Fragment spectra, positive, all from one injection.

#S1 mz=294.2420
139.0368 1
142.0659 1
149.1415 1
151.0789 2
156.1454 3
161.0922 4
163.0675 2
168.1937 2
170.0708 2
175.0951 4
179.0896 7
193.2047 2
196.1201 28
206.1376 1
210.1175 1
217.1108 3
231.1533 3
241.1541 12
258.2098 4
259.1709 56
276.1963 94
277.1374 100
The ion is C18H32NO2+. This scan alone may not settle the call. Some main peaks are unassigned, so the spectrum may be mixed. RT 5.1 min.

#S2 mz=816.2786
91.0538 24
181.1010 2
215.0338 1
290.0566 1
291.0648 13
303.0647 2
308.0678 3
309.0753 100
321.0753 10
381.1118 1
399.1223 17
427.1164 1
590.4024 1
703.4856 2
Ion formula probably C50H42NO10+. RT 5.0 min.
Candidates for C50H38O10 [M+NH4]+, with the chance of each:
- O=C(Cc1ccccc1)Oc1c(OC(=O)Cc2ccccc2)c(-c2ccc(O)cc2)c(OC(=O)Cc2ccccc2)c(OC(=O)Cc2ccccc2)c1-c1ccc(O)cc1: 0.45
- not listed: 0.55
Annotated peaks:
- m/z 91.0538 C7H7+
- m/z 291.0648 C18H11O4+
- m/z 309.0753 C18H13O5+
- m/z 321.0753 C19H13O5+
- m/z 399.1223 C25H19O5+

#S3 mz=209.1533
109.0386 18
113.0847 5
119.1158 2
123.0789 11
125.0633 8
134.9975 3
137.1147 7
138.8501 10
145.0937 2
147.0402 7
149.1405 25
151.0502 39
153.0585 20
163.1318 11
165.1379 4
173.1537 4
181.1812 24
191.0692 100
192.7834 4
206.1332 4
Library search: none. Formula: undetermined. RT 5.0 min.

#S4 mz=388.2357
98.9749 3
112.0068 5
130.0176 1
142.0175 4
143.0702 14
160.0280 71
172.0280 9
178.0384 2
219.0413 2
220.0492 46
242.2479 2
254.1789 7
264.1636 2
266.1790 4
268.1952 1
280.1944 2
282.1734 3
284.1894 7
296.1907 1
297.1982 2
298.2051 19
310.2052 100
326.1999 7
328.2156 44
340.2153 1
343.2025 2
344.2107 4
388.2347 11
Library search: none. Formula: undetermined. Losses from the precursor: C2H4O2 to 328.2156. Small ions: 143.0702 C7H11O3+. RT 5.3 min.

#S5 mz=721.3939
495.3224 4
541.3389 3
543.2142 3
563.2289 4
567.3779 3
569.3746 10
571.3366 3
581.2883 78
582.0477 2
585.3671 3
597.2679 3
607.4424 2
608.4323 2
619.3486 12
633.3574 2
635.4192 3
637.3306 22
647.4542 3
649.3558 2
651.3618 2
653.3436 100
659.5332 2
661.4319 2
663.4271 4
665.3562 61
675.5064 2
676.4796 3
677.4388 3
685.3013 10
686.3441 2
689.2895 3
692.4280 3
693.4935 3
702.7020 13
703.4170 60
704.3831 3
Ion formula probably C43H53N4O6+. This scan alone may not settle the call. RT 5.1 min.
Annotated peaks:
- m/z 581.2883 C37H41O6+
- m/z 637.3306 C42H43N3O3+•
- m/z 665.3562 C41H49N2O6+ (loss of C2H4N2)

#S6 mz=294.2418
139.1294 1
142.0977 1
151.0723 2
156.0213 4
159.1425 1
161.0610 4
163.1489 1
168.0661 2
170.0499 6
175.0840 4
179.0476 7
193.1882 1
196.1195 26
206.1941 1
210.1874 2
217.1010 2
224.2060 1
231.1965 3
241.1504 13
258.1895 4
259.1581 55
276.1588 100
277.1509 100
The ion is C18H32NO2+. This scan alone may not settle the call. Some main peaks are unassigned, so the spectrum may be mixed. RT 5.3 min.

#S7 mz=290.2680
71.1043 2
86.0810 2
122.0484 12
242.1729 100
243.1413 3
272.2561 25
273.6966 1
Ion formula probably C16H36NO3+. This scan alone may not settle the call. Some main peaks are unassigned, so the spectrum may be mixed. RT 5.3 min.

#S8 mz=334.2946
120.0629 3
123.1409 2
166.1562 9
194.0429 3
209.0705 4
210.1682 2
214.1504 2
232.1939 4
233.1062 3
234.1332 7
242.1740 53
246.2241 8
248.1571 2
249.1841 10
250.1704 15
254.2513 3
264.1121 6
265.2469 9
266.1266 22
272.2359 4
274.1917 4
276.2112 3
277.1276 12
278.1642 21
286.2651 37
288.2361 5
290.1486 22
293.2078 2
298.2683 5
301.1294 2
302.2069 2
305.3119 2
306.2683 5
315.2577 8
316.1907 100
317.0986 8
Ion formula probably C18H40NO4+. This scan alone may not settle the call. Some main peaks are unassigned, so the spectrum may be mixed. RT 5.0 min.

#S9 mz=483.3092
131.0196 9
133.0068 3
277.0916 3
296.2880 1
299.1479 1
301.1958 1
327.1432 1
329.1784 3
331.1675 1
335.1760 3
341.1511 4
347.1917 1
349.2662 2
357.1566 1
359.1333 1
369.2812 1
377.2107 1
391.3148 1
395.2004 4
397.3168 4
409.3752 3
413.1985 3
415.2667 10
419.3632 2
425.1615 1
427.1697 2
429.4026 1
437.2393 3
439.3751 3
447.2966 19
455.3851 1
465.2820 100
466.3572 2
The ion is C30H43O5+. This scan alone may not settle the call. Some main peaks are unassigned, so the spectrum may be mixed. RT 5.4 min.

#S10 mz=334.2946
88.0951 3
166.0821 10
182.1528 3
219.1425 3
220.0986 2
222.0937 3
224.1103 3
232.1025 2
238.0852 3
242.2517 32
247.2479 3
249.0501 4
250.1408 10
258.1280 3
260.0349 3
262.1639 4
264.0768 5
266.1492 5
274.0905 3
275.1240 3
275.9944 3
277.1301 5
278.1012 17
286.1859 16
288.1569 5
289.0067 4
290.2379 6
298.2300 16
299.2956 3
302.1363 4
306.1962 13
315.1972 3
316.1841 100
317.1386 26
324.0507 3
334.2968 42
Ion formula probably C18H40NO4+. This scan alone may not settle the call. Some main peaks are unassigned, so the spectrum may be mixed. RT 5.3 min.

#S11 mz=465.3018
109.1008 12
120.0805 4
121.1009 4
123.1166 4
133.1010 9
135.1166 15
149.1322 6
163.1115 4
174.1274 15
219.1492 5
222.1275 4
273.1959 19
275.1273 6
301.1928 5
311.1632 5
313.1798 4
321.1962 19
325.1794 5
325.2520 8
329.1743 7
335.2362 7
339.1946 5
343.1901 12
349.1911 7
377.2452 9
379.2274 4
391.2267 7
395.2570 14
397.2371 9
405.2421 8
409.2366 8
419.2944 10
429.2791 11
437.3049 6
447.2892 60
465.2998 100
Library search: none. Formula: undetermined. Small ions: 174.1274 C12H16N+, 163.1115 C11H15O+, 149.1322 C11H17+, 135.1166 C10H15+, 133.1010 C10H13+, 123.1166 C9H15+, 121.1009 C9H13+, 120.0805 C8H10N+, 109.1008 C8H13+. RT 5.1 min.

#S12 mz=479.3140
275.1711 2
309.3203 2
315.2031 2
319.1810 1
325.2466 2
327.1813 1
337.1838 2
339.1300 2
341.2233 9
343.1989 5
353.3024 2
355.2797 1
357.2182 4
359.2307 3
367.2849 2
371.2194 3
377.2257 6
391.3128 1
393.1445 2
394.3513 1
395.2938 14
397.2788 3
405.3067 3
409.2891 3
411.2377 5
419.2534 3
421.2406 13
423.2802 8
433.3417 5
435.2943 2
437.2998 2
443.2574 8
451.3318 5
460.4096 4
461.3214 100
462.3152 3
Ion formula probably C31H43O4+. Another ion of the same compound would help confirm this. Some main peaks are unassigned, so the spectrum may be mixed. RT 5.3 min.

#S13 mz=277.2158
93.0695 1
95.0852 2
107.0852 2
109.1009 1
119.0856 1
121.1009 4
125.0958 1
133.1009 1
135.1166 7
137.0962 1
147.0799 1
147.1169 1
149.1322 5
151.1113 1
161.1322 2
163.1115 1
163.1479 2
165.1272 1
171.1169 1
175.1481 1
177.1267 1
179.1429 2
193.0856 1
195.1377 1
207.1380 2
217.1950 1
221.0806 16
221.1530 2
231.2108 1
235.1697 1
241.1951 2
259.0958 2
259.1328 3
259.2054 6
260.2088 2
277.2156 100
The ion is C18H29O2+. RT 5.2 min.
Annotated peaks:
- m/z 93.0695 C7H9+
- m/z 95.0852 C7H11+
- m/z 107.0852 C8H11+
- m/z 109.1009 C8H13+
- m/z 119.0856 C9H11+
- m/z 121.1009 C9H13+
- m/z 125.0958 C8H13O+
- m/z 133.1009 C10H13+
- m/z 135.1166 C10H15+
- m/z 137.0962 C9H13O+
- m/z 147.0799 C10H11O+
- m/z 147.1169 C11H15+
- m/z 149.1322 C11H17+
- m/z 151.1113 C10H15O+
- m/z 161.1322 C12H17+
- m/z 163.1115 C11H15O+
- m/z 163.1479 C12H19+
- m/z 165.1272 C11H17O+
- m/z 175.1481 C13H19+
- m/z 177.1267 C12H17O+
- m/z 179.1429 C12H19O+ (loss of C6H10O)
- m/z 195.1377 C12H19O2+ (loss of C6H10)
- m/z 207.1380 C13H19O2+ (loss of C5H10)
- m/z 217.1950 C16H25+ (loss of C2H4O2)
- m/z 221.1530 C14H21O2+ (loss of C4H8)
- m/z 231.2108 C17H27+ (loss of CH2O2)
- m/z 235.1697 C15H23O2+ (loss of C3H6)
- m/z 241.1951 C18H25+ (loss of 2 H2O)
- m/z 259.2054 C18H27O+ (loss of H2O)
- m/z 277.2156 C18H29O2+ precursor

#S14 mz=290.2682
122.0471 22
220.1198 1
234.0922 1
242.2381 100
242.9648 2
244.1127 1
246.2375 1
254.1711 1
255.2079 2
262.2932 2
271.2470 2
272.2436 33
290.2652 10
Ion formula probably C16H36NO3+. This scan alone may not settle the call. Some main peaks are unassigned, so the spectrum may be mixed. RT 5.2 min.

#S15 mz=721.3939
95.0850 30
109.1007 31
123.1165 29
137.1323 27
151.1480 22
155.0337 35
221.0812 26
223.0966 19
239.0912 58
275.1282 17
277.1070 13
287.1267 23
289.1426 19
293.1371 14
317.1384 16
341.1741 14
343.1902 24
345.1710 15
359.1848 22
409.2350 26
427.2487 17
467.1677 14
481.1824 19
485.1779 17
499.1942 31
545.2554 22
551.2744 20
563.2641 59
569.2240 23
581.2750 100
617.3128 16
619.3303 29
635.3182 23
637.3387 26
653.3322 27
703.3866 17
Ion formula probably C43H53N4O6+. This scan alone may not settle the call. RT 5.1 min.
Annotated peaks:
- m/z 95.0850 C7H11+
- m/z 109.1007 C8H13+
- m/z 123.1165 C9H15+
- m/z 137.1323 C10H17+
- m/z 151.1480 C11H19+
- m/z 155.0337 C7H7O4+
- m/z 287.1267 C17H19O4+
- m/z 293.1371 C16H21O5+
- m/z 345.1710 C21H21N4O+
- m/z 499.1942 C28H27N4O5+
- m/z 545.2554 C34H33N4O3+
- m/z 551.2744 C34H37N3O4+•
- m/z 563.2641 C34H35N4O4+
- m/z 581.2750 C34H37N4O5+
- m/z 617.3128 C38H41N4O4+
- m/z 619.3303 C40H45NO5+•
- m/z 635.3182 C38H43N4O5+ (loss of C5H10O)
- m/z 653.3322 C38H45N4O6+ (loss of C5H8)
- m/z 703.3866 C43H51N4O5+ (loss of H2O)

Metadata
Source given for the study: soil microbial community
Acquired on: LTQ Orbitrap Velos Pro
Study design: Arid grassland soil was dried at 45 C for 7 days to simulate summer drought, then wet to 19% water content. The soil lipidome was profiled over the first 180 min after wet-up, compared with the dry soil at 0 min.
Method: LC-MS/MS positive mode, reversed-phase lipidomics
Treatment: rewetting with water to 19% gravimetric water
Material: arid grassland soil
Time: 10 min after wet-up
Title: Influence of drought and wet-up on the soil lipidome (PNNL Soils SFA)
